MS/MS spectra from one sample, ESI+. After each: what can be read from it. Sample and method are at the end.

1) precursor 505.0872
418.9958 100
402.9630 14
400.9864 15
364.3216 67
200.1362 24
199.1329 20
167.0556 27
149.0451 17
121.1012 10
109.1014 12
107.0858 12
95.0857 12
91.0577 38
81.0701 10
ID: By mass alone: 149.0451 C5H9O5+, 109.1014 C8H13+, 107.0858 C8H11+, 95.0857 C7H11+, 81.0701 C6H9+. Elutes at 10.6 min.

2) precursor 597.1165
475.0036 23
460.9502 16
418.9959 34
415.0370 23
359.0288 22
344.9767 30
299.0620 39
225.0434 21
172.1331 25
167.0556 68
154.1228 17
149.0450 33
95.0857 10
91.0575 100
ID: Reads as siloxane background ion. Elutes at 10.7 min.

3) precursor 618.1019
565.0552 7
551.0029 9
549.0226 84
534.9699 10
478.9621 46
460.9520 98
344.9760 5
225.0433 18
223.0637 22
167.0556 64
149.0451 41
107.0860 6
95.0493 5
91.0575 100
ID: By mass alone: 149.0451 C5H9O5+, 107.0860 C8H11+, 95.0493 C6H7O+. Elutes at 10.6 min.

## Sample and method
Source given for the study: environmental samples
Instrument: Q Exactive
Study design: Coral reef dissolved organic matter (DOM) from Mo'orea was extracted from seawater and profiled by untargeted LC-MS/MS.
Material: seawater DOM (PPL extract)
Setting: coral reef, Mo'orea
Method: Q Exactive LC-MS/MS, PPL extract
Dataset: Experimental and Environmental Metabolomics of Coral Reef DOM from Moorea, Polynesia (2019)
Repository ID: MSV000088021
